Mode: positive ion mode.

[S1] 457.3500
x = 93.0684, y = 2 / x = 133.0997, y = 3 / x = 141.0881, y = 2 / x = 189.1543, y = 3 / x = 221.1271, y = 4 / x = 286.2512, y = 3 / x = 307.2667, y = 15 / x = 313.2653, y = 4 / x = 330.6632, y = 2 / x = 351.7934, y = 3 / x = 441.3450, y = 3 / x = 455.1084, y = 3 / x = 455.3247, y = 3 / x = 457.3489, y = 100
Tentative composition C26H49O6+. This scan alone may not settle the call. Retention time: 7.3 min.

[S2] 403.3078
x = 113.1334, y = 3 / x = 119.0683, y = 4 / x = 125.0656, y = 3 / x = 166.0820, y = 3 / x = 171.1335, y = 3 / x = 255.2372, y = 3 / x = 283.2275, y = 12, annotation = C17H31O3+ / x = 283.2625, y = 100, annotation = C18H35O2+ / x = 284.2677, y = 22 / x = 346.1852, y = 3 / x = 375.1594, y = 4 / x = 383.3661, y = 10 / x = 384.3687, y = 3 / x = 400.3386, y = 3
Tentative composition C22H43O6+. This scan alone may not settle the call. (p = 0.80). Retention time: 7.5 min.
Candidates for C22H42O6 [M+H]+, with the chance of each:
  Span 40, CCCCCCCCCCCCCCCC(=O)OCC(O)C1OCC(O)C1O (24%)
  2-[2-(2-hexadecanoyloxyethoxy)ethoxy]acetic acid, CCCCCCCCCCCCCCCC(=O)OCCOCCOCC(=O)O (5%)
  something else (71%)

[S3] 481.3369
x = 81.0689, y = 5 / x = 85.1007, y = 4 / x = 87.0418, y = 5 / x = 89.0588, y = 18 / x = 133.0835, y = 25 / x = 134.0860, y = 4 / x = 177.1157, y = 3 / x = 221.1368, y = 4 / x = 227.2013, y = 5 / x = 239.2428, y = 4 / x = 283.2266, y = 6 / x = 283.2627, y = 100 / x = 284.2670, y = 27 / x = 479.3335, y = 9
Small ions: 89.0588 C4H9O2+, 81.0689 C6H9+. Commonly read as 89.0588 (polyethylene glycol unit), though other structures fit. No confident formula. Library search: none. Retention time: 7.3 min.

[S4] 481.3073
x = 89.0589, y = 8 / x = 111.1144, y = 1 / x = 133.0853, y = 9 / x = 155.0967, y = 1 / x = 177.1112, y = 5 / x = 221.1369, y = 1 / x = 232.1316, y = 1 / x = 239.2375, y = 5, annotation = C16H31O+ / x = 265.1658, y = 2 / x = 283.2640, y = 49, annotation = C18H35O2+ / x = 284.2669, y = 12 / x = 478.7948, y = 2 / x = 479.3272, y = 3 / x = 481.3091, y = 100, annotation = C29H46KO3+ precursor
Tentative composition C29H46KO3+. This ion alone may not settle the call. (p = 0.56). Retention time: 7.4 min.

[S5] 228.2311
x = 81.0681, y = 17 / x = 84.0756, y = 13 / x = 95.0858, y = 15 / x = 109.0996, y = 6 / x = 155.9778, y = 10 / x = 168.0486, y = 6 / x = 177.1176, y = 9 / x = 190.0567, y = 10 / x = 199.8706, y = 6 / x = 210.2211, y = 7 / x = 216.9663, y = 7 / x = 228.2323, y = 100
The ion is C14H30NO+. This scan alone may not settle the call. Retention time: 7.2 min.

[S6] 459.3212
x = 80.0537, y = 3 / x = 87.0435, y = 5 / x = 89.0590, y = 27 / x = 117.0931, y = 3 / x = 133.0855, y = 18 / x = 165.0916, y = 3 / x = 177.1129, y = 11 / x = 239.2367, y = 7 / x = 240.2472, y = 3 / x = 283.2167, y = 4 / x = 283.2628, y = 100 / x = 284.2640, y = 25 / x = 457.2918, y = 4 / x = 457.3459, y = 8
Small ions: 89.0590 C4H9O2+, 87.0435 C4H7O2+. Commonly read as 89.0590 (polyethylene glycol unit), though other structures fit. No confident formula. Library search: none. Retention time: 7.4 min.

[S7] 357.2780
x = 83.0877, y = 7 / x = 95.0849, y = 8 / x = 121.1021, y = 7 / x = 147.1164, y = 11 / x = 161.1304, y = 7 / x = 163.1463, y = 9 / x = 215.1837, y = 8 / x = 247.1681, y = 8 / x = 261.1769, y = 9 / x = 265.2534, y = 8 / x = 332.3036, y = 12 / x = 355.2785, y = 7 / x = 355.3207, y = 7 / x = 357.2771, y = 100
Tentative composition C24H37O2+. This scan alone may not settle the call. Retention time: 7.3 min.

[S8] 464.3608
x = 135.1176, y = 7 / x = 180.0334, y = 6 / x = 211.1531, y = 6 / x = 225.0444, y = 6 / x = 227.2015, y = 9, annotation = C14H27O2+ / x = 229.1984, y = 8 / x = 255.2318, y = 12, annotation = C16H31O2+ / x = 283.2624, y = 100, annotation = C18H35O2+ / x = 284.2649, y = 14 / x = 313.2905, y = 7 / x = 317.2390, y = 7 / x = 321.7415, y = 7 / x = 394.2160, y = 7 / x = 444.3867, y = 6
Tentative composition C24H50NO7+. This scan alone may not settle the call. (p = 0.75). Retention time: 7.5 min.
Candidates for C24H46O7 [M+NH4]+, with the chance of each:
  CCCCCCC(O)CCCCCCCCCCC(=O)OC(CO)C1OCC(O)C1O (9%)
  CCCCCCCCCCCCCCCC(=O)OCCOCC(O)C1OCC(O)C1O (7%)
  2-[2-[2-(2-hexadecanoyloxyethoxy)ethoxy]ethoxy]acetic acid, CCCCCCCCCCCCCCCC(=O)OCCOCCOCCOCC(=O)O (3%)
  something else (81%)

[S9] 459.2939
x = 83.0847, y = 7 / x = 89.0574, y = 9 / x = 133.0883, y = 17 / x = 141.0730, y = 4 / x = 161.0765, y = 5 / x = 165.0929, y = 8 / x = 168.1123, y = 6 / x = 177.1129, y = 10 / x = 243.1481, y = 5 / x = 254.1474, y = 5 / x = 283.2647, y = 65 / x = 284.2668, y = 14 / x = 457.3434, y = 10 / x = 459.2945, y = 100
Tentative composition C24H43O8+. This scan alone may not settle the call. Retention time: 7.4 min.

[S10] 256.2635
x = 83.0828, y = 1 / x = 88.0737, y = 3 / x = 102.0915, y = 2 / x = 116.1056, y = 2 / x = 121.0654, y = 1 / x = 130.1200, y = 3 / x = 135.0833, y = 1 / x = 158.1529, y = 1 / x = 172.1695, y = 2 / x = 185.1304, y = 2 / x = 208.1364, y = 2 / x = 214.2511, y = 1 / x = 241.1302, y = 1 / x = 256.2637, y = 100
Ion C16H34NO+, likely [M+H]+ of C16H33NO; structure open. Retention time: 7.0 min.

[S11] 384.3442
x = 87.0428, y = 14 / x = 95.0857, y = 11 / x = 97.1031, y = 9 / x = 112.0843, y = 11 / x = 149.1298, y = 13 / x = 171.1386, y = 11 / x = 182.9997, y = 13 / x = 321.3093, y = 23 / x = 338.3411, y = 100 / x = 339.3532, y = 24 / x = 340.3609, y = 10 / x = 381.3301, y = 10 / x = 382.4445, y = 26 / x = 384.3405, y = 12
Small ions: 171.1386 C10H19O2+, 95.0857 C7H11+. No confident formula. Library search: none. Retention time: 7.7 min.

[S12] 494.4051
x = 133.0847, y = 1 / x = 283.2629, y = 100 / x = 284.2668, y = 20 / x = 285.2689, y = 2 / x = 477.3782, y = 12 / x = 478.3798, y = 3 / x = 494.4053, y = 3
The ion is C26H56NO7+. Much of the strong signal is not assigned to this ion. Retention time: 7.6 min.

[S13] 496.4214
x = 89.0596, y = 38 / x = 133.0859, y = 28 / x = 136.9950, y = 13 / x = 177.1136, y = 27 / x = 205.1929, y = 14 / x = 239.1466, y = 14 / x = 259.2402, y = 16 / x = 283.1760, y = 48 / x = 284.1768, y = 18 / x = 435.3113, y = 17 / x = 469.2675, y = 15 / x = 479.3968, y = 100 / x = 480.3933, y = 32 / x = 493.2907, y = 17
Tentative composition C26H58NO7+. Retention time: 7.3 min.

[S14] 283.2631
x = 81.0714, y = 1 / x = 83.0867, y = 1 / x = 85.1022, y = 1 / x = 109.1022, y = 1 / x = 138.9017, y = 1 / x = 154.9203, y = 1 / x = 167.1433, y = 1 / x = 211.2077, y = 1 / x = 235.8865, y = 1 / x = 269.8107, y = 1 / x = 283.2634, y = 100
Ion C18H35O2+, likely [M+H]+ of C18H34O2; structure open. Retention time: 7.5 min.

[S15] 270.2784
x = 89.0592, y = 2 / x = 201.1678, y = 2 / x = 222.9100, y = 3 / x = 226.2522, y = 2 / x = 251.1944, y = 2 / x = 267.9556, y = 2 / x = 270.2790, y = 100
Tentative composition C17H36NO+. This scan alone may not settle the call. Retention time: 7.6 min.

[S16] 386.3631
x = 81.0694, y = 4, annotation = C6H9+ / x = 95.0852, y = 5, annotation = C7H11+ / x = 116.1076, y = 14, annotation = C6H14NO+ / x = 240.2646, y = 12 / x = 242.1626, y = 3 / x = 252.2685, y = 25, annotation = C17H34N+ / x = 270.2790, y = 37, annotation = C17H36NO+ / x = 271.2812, y = 3 / x = 288.2930, y = 4 / x = 350.3443, y = 7 / x = 368.3494, y = 100, annotation = C23H46NO2+ (loss of H2O) / x = 369.3525, y = 21 / x = 384.2523, y = 4 / x = 386.3615, y = 46, annotation = C23H48NO3+ precursor
A weak lead: Cer 23:0;O2, C23H47NO3, [M+H]+. (p = 0.58). Retention time: 7.1 min.

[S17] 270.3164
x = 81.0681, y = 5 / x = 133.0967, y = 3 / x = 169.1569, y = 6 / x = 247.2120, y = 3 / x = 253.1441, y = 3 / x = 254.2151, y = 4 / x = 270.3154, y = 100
The ion is C18H40N+. This scan alone may not settle the call. Retention time: 7.1 min.

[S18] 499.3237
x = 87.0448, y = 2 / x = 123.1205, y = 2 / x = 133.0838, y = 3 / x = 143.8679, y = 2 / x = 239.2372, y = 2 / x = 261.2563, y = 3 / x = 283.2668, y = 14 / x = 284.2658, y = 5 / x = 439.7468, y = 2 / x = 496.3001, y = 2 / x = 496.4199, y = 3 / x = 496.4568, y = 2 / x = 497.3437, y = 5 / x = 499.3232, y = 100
Small ions: 87.0448 C4H7O2+. No confident formula. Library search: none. Retention time: 7.4 min.

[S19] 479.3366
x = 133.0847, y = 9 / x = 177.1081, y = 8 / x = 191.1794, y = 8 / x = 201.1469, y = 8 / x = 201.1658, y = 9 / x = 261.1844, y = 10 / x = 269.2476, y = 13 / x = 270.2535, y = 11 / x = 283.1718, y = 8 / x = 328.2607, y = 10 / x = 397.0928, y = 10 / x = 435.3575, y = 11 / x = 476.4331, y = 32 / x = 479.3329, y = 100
Tentative composition C28H47O6+. This scan alone may not settle the call. Retention time: 7.3 min.

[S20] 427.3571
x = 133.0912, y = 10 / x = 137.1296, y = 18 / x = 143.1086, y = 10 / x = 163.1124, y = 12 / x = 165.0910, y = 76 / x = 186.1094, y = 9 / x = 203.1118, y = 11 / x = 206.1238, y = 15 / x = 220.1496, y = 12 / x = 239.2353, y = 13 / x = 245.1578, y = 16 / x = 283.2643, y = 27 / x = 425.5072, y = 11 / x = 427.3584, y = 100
Tentative composition C29H47O2+. Retention time: 7.5 min.

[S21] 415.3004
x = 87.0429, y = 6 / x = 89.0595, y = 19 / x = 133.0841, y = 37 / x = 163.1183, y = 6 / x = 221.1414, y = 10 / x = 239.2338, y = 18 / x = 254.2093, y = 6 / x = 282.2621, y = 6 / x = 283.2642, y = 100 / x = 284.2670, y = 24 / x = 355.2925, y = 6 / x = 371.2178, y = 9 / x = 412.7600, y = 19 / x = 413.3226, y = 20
Small ions: 89.0595 C4H9O2+, 87.0429 C4H7O2+. Commonly read as 89.0595 (polyethylene glycol unit), though other structures fit. No confident formula. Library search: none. Retention time: 7.4 min.

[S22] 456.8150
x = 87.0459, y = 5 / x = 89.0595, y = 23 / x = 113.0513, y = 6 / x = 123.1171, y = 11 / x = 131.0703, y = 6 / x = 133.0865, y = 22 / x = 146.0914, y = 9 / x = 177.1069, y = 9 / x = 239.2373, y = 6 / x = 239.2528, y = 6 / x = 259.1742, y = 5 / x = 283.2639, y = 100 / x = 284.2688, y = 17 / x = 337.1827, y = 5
Small ions: 146.0914 C5H12N3O2+, 133.0865 C6H13O3+, 131.0703 C6H11O3+, 123.1171 C9H15+, 89.0595 C4H9O2+. Commonly read as 133.0865 (polyethylene glycol unit), 89.0595 (polyethylene glycol unit), though other structures fit. No confident formula. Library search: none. Retention time: 7.4 min.

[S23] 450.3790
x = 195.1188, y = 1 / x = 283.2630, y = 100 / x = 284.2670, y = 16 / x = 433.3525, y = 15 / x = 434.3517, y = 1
The ion is C24H52NO6+. Much of the strong signal is not assigned to this ion. Retention time: 7.6 min.

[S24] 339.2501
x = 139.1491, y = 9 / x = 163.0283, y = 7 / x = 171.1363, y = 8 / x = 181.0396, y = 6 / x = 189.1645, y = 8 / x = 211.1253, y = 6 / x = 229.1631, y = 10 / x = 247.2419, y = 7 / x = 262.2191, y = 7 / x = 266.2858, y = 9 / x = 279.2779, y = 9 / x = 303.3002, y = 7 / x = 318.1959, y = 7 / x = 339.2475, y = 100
Tentative composition C18H36NaO4+. This scan alone may not settle the call. Retention time: 7.0 min.

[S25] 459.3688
x = 84.0798, y = 6 / x = 89.0590, y = 4 / x = 111.1169, y = 6, annotation = C8H15+ / x = 195.1005, y = 4, annotation = C11H15O3+ / x = 195.1398, y = 5 / x = 196.2142, y = 4 / x = 309.2786, y = 100, annotation = C20H37O2+ / x = 310.2816, y = 21 / x = 341.2067, y = 4 / x = 441.2352, y = 4 / x = 456.3411, y = 25 / x = 456.4139, y = 4 / x = 457.3399, y = 32 / x = 457.4172, y = 5
Ion C26H51O6+, likely [M+H]+ of C26H50O6; structure open. Likely class: Fatty Acyls. (p = 0.81). Retention time: 7.7 min.

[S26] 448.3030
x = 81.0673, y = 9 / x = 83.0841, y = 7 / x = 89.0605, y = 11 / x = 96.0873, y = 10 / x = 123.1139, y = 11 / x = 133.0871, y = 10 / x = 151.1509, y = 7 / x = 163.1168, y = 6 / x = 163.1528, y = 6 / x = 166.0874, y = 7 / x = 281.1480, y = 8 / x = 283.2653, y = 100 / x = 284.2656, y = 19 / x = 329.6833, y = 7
The ion is C26H42NO5+. This scan alone may not settle the call. Retention time: 7.4 min.

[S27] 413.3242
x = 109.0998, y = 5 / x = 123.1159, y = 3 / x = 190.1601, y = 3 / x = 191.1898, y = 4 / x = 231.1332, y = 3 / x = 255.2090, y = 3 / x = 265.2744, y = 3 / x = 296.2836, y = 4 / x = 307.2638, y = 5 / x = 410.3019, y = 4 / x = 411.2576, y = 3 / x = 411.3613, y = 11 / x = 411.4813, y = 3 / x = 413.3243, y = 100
Tentative composition C24H45O5+. This scan alone may not settle the call. Retention time: 7.3 min.

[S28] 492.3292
x = 87.0451, y = 4 / x = 95.0865, y = 4 / x = 107.0691, y = 3 / x = 133.0848, y = 11 / x = 166.0916, y = 4 / x = 177.1059, y = 8 / x = 221.1391, y = 5 / x = 239.2323, y = 4 / x = 255.2343, y = 4 / x = 283.2628, y = 100, annotation = C18H35O2+ / x = 284.2617, y = 6 / x = 285.2679, y = 5 / x = 357.2822, y = 7 / x = 435.3149, y = 4
Tentative composition C28H46NO6+. This scan alone may not settle the call. (p = 0.82). Retention time: 7.3 min.

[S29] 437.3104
x = 89.0599, y = 36, annotation = C4H9O2+ / x = 98.9838, y = 71 / x = 123.1145, y = 20 / x = 133.0865, y = 23, annotation = C6H13O3+ / x = 177.1087, y = 13 / x = 219.1485, y = 8 / x = 239.2367, y = 27, annotation = C16H31O+ / x = 283.2620, y = 100, annotation = C18H35O2+ / x = 284.2697, y = 19 / x = 305.1174, y = 8 / x = 317.2439, y = 8 / x = 321.1237, y = 9 / x = 377.2724, y = 7 / x = 434.7717, y = 14
Tentative composition C22H45O8+. This scan alone may not settle the call. (p = 0.80). Retention time: 7.4 min.

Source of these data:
Organism or sample type: Homo sapiens
Instrument: maXis impact HD
Method: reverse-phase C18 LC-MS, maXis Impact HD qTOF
Extract: 90% ethanol-water
Material: stool (fecal swab)
Title: American Gut Phase 1 - Metabolomics
